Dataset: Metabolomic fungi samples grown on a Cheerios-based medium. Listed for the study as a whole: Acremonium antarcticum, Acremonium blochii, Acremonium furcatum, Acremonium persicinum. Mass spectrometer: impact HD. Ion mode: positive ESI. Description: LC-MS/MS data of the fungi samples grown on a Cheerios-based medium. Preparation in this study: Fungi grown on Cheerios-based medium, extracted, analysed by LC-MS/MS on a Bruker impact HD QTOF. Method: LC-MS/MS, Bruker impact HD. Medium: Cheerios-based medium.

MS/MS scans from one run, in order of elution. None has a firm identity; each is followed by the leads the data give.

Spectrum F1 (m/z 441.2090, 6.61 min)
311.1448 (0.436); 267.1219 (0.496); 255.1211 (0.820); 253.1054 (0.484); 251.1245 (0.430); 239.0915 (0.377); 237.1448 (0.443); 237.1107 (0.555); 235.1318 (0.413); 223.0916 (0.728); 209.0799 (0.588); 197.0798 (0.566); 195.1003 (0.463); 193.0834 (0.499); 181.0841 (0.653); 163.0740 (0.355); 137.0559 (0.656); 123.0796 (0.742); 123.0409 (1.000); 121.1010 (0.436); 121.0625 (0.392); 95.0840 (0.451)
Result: Ion C20H34NaO9+, likely [M+Na]+ of C20H34O9; structure open. This scan alone may not settle the call.
Fragment ions: 121.0625 C6H10NaO+; 121.1010 C9H13+; 163.0740 C10H11O2+; 193.0834 C9H14NaO3+; 195.1003 C11H15O3+; 197.0798 C10H13O4+; 209.0799 C11H13O4+; 223.0916 C10H16NaO4+; 235.1318 C14H19O3+; 237.1448 C12H22NaO3+; 239.0915 C12H15O5+; 251.1245 C12H20NaO4+ (loss of C8H14O5); 267.1219 C14H19O5+ (loss of C6H15NaO4); 311.1448 C14H24NaO6+ (loss of C6H10O3)

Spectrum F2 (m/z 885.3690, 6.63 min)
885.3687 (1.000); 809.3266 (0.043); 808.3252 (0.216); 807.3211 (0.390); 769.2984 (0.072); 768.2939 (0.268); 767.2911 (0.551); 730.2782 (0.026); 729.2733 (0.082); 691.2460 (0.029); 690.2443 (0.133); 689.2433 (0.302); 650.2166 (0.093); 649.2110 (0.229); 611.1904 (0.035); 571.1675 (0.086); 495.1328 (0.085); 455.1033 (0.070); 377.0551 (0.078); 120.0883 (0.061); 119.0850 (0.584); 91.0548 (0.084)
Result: [M+H]+ of C53H58O8P2; best candidate, uncertain: CC(C)(c1ccccc1)c1ccc(OP2(=O)OCC3(CO2)COP(=O)(Oc2ccc(C(C)(C)c4ccccc4)cc2C(C)(C)c2ccccc2)OC3)c(C(C)(C)c2ccccc2)c1.
Fragment ions: 91.0548 C7H7+; 119.0850 C9H11+; 571.1675 C36H28O5P+; 729.2733 C41H47O8P2+ (loss of C12H12); 807.3211 C47H53O8P2+ (loss of C6H6); 885.3687 C53H59O8P2+ (precursor)
Structure candidates for C53H58O8P2 [M+H]+, most likely first: CC(C)(c1ccccc1)c1ccc(OP2(=O)OCC3(CO2)COP(=O)(Oc2ccc(C(C)(C)c4ccccc4)cc2C(C)(C)c2ccccc2)OC3)c(C(C)(C)c2ccccc2)c1 (0.55); something else (0.45)

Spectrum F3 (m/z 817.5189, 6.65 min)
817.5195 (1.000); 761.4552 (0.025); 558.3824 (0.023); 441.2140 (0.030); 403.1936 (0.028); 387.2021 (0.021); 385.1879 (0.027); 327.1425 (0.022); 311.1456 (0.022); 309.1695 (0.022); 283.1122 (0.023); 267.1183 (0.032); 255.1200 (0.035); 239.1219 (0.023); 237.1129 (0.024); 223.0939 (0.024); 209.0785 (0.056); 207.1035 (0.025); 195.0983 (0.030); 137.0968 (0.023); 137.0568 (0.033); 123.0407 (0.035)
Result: Losses from the precursor: C4H8 to 761.4552. Low-mass fragments fit 137.0968 C9H13O+.

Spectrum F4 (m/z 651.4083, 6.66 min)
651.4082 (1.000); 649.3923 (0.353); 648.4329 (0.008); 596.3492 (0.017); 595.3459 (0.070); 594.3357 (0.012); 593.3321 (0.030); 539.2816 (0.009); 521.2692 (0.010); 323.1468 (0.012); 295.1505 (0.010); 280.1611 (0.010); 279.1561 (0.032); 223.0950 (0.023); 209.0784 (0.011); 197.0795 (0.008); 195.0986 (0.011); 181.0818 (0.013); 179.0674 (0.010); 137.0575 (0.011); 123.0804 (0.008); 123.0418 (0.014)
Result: Tentative formulas, best first: C34H60NaO10+ 0.13. Losses from the precursor: C4H8 to 595.3459.

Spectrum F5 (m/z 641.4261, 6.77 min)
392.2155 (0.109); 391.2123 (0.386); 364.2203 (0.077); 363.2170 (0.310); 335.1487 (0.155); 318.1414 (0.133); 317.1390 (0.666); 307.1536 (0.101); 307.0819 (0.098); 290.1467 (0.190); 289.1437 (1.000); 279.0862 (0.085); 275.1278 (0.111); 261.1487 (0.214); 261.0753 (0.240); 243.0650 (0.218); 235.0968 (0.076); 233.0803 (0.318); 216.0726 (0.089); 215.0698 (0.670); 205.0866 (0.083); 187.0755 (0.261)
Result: Tentative composition C35H61O10+. Another ion of the same compound would help confirm this.
Fragment ions: 187.0755 C12H11O2+; 205.0866 C12H13O3+; 215.0698 C13H11O3+; 233.0803 C13H13O4+; 235.0968 C13H15O4+; 243.0650 C14H11O4+; 261.0753 C14H13O5+; 261.1487 C16H21O3+; 275.1278 C16H19O4+; 279.0862 C14H15O6+; 289.1437 C17H21O4+; 307.0819 C15H15O7+; 307.1536 C17H23O5+; 317.1390 C18H21O5+; 335.1487 C18H23O6+; 363.2170 C21H31O5+

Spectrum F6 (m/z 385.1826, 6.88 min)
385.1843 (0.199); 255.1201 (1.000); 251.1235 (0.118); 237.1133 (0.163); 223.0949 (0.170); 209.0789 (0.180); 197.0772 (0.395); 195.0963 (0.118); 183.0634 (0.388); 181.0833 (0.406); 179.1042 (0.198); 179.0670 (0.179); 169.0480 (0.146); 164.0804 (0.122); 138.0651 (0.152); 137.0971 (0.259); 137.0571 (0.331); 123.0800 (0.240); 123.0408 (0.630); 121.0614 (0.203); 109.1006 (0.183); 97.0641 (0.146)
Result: Tentative composition C17H30NaO8+.
Fragment ions: 97.0641 C6H9O+; 109.1006 C8H13+; 121.0614 C6H10NaO+; 169.0480 C8H9O4+; 179.0670 C8H12NaO3+; 179.1042 C9H16NaO2+; 181.0833 C8H14NaO3+; 197.0772 C8H14NaO4+ (loss of C9H16O4); 223.0949 C10H16NaO4+ (loss of C7H14O4); 251.1235 C12H20NaO4+ (loss of C5H10O4); 385.1843 C17H30NaO8+ (precursor)

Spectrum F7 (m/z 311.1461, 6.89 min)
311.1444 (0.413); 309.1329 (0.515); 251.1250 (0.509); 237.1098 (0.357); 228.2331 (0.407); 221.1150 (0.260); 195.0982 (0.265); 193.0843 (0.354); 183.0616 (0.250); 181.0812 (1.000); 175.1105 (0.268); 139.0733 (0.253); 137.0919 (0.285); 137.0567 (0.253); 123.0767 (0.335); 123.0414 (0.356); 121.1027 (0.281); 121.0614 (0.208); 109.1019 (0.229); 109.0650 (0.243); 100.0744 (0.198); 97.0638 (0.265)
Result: Tentative composition C14H24NaO6+.
Fragment ions: 97.0638 C6H9O+; 109.0650 C7H9O+; 109.1019 C8H13+; 121.0614 C6H10NaO+ (loss of C8H14O5); 137.0919 C7H14NaO+ (loss of C7H10O5); 139.0733 C6H12NaO2+ (loss of C8H12O4); 175.1105 C12H15O+ (loss of C2H9NaO5); 183.0616 C7H12NaO4+ (loss of C7H12O2); 195.0982 C9H16NaO3+ (loss of C5H8O3); 251.1250 C12H20NaO4+ (loss of C2H4O2); 311.1444 C14H24NaO6+ (precursor)

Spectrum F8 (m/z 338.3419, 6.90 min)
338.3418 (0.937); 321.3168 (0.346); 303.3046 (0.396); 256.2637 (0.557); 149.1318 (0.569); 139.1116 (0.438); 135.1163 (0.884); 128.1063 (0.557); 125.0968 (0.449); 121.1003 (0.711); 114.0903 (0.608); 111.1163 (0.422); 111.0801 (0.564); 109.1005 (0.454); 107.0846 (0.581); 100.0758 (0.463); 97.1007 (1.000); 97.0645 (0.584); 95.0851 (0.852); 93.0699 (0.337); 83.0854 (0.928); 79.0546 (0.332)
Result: Ion C22H44NO+, likely [M+H]+ of C22H43NO; structure open. Likely class: Fatty Acyls.
Fragment ions: 79.0546 C6H7+; 83.0854 C6H11+; 93.0699 C7H9+; 95.0851 C7H11+; 97.0645 C6H9O+; 97.1007 C7H13+; 100.0758 C5H10NO+; 107.0846 C8H11+; 109.1005 C8H13+; 111.0801 C7H11O+; 111.1163 C8H15+; 114.0903 C6H12NO+; 121.1003 C9H13+; 125.0968 C8H13O+; 128.1063 C7H14NO+; 135.1163 C10H15+; 139.1116 C9H15O+ (loss of C13H29N); 149.1318 C11H17+ (loss of C11H27NO); 256.2637 C16H34NO+ (loss of C6H10); 303.3046 C22H39+ (loss of H2O + NH3); 338.3418 C22H44NO+ (precursor)

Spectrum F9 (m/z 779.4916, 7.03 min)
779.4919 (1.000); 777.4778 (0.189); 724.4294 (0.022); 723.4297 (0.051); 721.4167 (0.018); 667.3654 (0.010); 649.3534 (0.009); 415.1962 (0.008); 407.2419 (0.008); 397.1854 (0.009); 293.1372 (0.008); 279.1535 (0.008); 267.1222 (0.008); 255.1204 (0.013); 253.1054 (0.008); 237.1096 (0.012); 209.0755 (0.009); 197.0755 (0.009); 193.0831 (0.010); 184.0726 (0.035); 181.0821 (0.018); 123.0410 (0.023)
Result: Tentative composition C42H77KO8P+. Another ion of the same compound would help confirm this.

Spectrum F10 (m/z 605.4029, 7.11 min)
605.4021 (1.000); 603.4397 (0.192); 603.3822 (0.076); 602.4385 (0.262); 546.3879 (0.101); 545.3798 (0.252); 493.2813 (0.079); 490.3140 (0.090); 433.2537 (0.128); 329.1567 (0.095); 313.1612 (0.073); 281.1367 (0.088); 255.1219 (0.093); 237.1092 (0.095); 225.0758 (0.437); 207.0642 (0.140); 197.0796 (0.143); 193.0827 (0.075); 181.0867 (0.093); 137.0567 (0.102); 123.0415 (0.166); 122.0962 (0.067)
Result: Losses from the precursor: C2H4O2 to 545.3798. Low-mass fragments fit 122.0962 C8H12N+.

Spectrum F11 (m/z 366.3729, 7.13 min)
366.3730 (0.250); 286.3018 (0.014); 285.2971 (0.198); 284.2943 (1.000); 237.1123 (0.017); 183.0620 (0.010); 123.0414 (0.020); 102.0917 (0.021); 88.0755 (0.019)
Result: [M+H]+ of C24H47NO; probably N-cyclohexyloctadecanamide, CCCCCCCCCCCCCCCCCC(=O)NC1CCCCC1 or a near isomer.
Fragment ions: 284.2943 C18H38NO+ (loss of C6H10); 366.3730 C24H48NO+ (precursor)
Structure candidates for C24H47NO [M+H]+, most likely first: N-cyclohexyloctadecanamide, CCCCCCCCCCCCCCCCCC(=O)NC1CCCCC1 (0.78); something else (0.22)

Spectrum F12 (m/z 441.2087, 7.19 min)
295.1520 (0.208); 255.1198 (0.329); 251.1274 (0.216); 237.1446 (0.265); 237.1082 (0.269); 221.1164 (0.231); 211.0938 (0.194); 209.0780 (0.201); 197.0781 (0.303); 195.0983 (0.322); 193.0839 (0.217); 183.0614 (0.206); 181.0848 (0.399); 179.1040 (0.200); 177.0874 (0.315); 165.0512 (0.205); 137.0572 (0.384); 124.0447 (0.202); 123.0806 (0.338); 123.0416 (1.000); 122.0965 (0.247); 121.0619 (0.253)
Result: Ion C20H34NaO9+, likely [M+Na]+ of C20H34O9; structure open. This scan alone may not settle the call.
Fragment ions: 121.0619 C6H10NaO+; 165.0512 C7H10NaO3+; 177.0874 C9H14NaO2+; 179.1040 C9H16NaO2+; 181.0848 C10H13O3+; 183.0614 C7H12NaO4+; 195.0983 C9H16NaO3+; 197.0781 C8H14NaO4+; 209.0780 C9H14NaO4+; 221.1164 C13H17O3+; 237.1082 C11H18NaO4+; 237.1446 C12H22NaO3+; 251.1274 C14H19O4+ (loss of C6H15NaO5)

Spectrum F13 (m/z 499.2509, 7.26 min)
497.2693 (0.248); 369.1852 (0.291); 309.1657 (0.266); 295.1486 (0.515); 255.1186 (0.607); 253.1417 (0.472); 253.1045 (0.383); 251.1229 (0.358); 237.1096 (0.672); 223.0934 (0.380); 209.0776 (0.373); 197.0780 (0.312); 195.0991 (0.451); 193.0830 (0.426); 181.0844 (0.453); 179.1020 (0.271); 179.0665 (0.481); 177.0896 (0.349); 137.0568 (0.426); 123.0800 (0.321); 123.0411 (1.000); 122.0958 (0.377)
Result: Low-mass fragments fit 122.0958 C8H12N+.

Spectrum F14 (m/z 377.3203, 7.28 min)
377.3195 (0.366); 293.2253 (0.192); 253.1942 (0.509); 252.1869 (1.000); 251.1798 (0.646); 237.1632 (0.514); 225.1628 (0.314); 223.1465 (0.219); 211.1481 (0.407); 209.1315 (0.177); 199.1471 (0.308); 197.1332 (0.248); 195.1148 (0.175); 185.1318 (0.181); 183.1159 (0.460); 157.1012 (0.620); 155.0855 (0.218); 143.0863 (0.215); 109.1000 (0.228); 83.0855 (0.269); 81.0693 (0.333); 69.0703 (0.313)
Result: Tentative composition C28H41+.
Fragment ions: 69.0703 C5H9+; 81.0693 C6H9+; 83.0855 C6H11+; 109.1000 C8H13+; 143.0863 C11H11+; 155.0855 C12H11+; 157.1012 C12H13+; 183.1159 C14H15+ (loss of C14H26); 185.1318 C14H17+ (loss of C14H24); 195.1148 C15H15+ (loss of C13H26); 197.1332 C15H17+ (loss of C13H24); 199.1471 C15H19+ (loss of C13H22); 209.1315 C16H17+ (loss of C12H24); 211.1481 C16H19+ (loss of C12H22); 223.1465 C17H19+ (loss of C11H22); 225.1628 C17H21+ (loss of C11H20); 237.1632 C18H21+ (loss of C10H20); 251.1798 C19H23+ (loss of C9H18); 253.1942 C19H25+ (loss of C9H16); 293.2253 C22H29+ (loss of C6H12); 377.3195 C28H41+ (precursor)
Structure candidates, most likely first: CC(C)C(C)C=CC(C)C1CC=C2C3=C(CCC21C)C1(C)CCC(O)CC1=CC3 as [M+H-H2O]+ (0.08); CC(C)C(C)C=CC(C)C1CCC2C3=CC=C4C=CCCC4(C)C3=CCC21C as [M+H]+ (0.07); something else (0.85)

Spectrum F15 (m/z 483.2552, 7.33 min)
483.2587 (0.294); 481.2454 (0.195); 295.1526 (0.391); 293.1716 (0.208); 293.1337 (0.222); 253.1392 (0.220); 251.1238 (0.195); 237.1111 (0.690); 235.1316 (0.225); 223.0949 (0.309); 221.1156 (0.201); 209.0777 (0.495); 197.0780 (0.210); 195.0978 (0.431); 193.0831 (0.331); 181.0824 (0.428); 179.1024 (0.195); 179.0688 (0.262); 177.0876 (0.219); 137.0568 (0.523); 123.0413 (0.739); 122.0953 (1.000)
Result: Tentative composition C23H40NaO9+. This scan alone may not settle the call.
Fragment ions: 177.0876 C9H14NaO2+; 179.0688 C10H11O3+; 179.1024 C9H16NaO2+; 181.0824 C8H14NaO3+; 193.0831 C9H14NaO3+; 195.0978 C9H16NaO3+; 197.0780 C8H14NaO4+; 209.0777 C9H14NaO4+; 235.1316 C14H19O3+; 237.1111 C13H17O4+; 251.1238 C12H20NaO4+; 253.1392 C12H22NaO4+; 293.1337 C14H22NaO5+ (loss of C9H18O4); 483.2587 C23H40NaO9+ (precursor)
